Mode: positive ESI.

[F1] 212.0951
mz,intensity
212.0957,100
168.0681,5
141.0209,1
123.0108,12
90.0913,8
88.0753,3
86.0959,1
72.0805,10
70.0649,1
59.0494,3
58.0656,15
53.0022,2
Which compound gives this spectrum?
By mass alone: 90.0913 C4H12NO+, 88.0753 C4H10NO+, 72.0805 C4H10N+, 59.0494 C3H7O+, 58.0656 C3H8N+. Retention 1002 s.

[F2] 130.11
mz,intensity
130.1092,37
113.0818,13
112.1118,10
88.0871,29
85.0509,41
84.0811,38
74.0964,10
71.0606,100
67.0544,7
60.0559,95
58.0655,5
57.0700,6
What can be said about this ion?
By mass alone: 113.0818 C4H9N4+, 88.0871 C3H10N3+, 84.0811 C5H10N+, 74.0964 C4H12N+, 71.0606 C3H7N2+, 57.0700 C4H9+. Retention 993 s.

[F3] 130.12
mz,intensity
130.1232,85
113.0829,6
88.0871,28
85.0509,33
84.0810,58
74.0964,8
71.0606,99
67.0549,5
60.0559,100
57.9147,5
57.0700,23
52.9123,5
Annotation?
By mass alone: 88.0871 C3H10N3+, 84.0810 C5H10N+, 74.0964 C4H12N+, 71.0606 C3H7N2+. Retention 990 s.

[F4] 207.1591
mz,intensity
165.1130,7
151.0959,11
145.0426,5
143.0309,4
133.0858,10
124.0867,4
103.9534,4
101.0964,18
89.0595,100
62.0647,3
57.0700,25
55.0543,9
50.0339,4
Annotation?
By mass alone: 165.1130 C8H13N4+, 133.0858 C6H13O3+, 101.0964 C6H13O+, 89.0595 C4H9O2+, 57.0700 C4H9+. Retention 997 s.

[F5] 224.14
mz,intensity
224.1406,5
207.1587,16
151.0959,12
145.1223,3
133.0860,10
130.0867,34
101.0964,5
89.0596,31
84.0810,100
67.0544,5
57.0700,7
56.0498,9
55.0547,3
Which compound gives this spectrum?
By mass alone: 130.0867 C6H12NO2+, 89.0596 C4H9O2+, 84.0810 C5H10N+, 67.0544 C5H7+, 57.0700 C4H9+, 56.0498 C3H6N+. Retention 991 s.

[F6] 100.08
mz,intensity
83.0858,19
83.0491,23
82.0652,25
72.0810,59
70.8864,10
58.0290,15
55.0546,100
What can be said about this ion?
Not annotated. Retention 1006 s.

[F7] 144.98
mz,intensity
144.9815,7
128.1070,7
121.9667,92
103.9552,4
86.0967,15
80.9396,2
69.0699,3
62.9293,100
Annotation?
Likely inorganic or metal-containing ion. This scan alone may not settle the call. Estimated probability 0.78. Retention 1001 s.

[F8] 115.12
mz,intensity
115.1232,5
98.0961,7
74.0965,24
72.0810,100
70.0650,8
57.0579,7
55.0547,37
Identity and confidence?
No annotation. Retention 1004 s.

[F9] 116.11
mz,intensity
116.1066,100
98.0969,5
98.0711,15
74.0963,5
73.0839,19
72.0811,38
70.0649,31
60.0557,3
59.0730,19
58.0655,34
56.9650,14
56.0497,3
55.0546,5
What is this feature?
Unknown. Retention 1003 s.

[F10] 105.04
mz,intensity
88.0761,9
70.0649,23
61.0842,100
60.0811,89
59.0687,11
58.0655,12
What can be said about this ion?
No confident match or formula. Retention 1004 s.

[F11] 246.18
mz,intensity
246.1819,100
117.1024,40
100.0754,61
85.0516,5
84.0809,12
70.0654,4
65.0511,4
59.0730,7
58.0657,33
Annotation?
By mass alone: 117.1024 C5H13N2O+, 100.0754 C5H10NO+, 84.0809 C5H10N+, 70.0654 C4H8N+. Retention 995 s.

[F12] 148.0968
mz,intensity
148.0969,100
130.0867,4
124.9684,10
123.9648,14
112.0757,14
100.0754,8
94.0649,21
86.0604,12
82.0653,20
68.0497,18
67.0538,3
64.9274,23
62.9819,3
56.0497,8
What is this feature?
By mass alone: 130.0867 C6H12NO2+, 100.0754 C5H10NO+, 86.0604 C4H8NO+, 82.0653 C5H8N+, 56.0497 C3H6N+. Retention 996 s.

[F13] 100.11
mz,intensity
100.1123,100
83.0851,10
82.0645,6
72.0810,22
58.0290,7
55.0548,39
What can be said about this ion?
By mass alone: 83.0851 C6H11+. Retention 1015 s.

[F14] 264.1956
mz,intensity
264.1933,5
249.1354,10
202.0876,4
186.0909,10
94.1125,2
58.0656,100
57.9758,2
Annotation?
By mass alone: 58.0656 C3H8N+. Retention 1014 s.

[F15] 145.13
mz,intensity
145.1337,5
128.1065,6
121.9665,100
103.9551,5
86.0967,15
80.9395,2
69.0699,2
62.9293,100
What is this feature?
Unassigned. Retention 1003 s.

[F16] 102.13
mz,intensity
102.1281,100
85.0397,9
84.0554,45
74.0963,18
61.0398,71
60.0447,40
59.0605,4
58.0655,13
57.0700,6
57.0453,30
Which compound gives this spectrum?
By mass alone: 58.0655 C3H8N+. Retention 1010 s.

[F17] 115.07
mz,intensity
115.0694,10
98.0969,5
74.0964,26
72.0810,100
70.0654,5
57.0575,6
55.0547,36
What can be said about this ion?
No annotation. Retention 998 s.

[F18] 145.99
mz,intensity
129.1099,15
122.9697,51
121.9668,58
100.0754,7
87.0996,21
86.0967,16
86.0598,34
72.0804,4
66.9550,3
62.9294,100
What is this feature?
Likely inorganic or metal-containing ion. This scan alone may not settle the call. Estimated probability 0.78. Retention 998 s.

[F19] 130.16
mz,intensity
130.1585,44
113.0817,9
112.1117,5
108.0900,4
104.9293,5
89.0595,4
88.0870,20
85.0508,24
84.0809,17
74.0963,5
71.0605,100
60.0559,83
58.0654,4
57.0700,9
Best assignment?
By mass alone: 74.0963 C4H12N+, 57.0700 C4H9+. Retention 1005 s.

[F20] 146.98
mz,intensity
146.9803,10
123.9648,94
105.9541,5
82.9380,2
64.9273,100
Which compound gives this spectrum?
Likely inorganic or metal-containing ion. Estimated probability 0.80. Retention 1002 s.

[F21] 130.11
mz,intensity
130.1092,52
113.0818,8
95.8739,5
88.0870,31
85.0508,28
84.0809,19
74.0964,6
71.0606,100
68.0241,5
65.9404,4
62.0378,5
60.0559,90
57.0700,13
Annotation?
By mass alone: 113.0818 C4H9N4+, 88.0870 C3H10N3+, 84.0809 C5H10N+, 74.0964 C4H12N+, 71.0606 C3H7N2+, 57.0700 C4H9+. Retention 1008 s.

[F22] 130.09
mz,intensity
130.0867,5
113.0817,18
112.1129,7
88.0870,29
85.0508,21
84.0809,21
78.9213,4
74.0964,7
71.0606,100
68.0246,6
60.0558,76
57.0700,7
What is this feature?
Unknown. Retention 998 s.

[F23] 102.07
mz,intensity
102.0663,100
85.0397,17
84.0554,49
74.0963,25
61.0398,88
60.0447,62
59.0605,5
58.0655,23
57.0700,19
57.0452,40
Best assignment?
Unassigned. Retention 1010 s.

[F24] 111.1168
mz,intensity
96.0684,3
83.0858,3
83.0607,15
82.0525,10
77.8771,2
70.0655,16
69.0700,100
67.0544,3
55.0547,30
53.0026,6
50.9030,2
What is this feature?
By mass alone: 69.0700 C5H9+, 55.0547 C4H7+. Retention 994 s.

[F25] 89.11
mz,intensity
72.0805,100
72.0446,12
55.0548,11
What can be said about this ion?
No confident match or formula. Retention 1014 s.

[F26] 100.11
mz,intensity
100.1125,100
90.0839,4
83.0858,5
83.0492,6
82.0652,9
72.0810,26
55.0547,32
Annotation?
No annotation. Retention 991 s.

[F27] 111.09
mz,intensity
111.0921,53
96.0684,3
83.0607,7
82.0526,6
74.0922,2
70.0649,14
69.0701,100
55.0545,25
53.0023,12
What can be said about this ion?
By mass alone: 83.0607 C4H7N2+, 70.0649 C4H8N+, 69.0701 C5H9+, 55.0545 C4H7+. Retention 992 s.

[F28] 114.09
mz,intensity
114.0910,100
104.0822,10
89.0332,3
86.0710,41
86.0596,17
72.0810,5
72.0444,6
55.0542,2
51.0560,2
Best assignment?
By mass alone: 86.0710 C3H8N3+, 86.0596 C4H8NO+, 72.0810 C4H10N+, 72.0444 C3H6NO+, 55.0542 C4H7+. Retention 1000 s.

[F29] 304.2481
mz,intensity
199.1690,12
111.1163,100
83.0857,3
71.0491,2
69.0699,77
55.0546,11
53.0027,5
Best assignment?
By mass alone: 69.0699 C5H9+, 55.0546 C4H7+. Retention 1009 s.

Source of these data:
Source: Homo sapiens
Acquired on: Q Exactive
Study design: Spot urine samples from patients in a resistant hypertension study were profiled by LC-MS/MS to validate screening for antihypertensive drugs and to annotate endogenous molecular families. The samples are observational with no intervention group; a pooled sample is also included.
Smoking: ExSmoker
Extract: chloroform/methanol/water (1:3:1)
Material: urine
Clinical group: resistant hypertension patients
Method: pHILIC, Q Exactive, positive mode MS/MS
Dataset: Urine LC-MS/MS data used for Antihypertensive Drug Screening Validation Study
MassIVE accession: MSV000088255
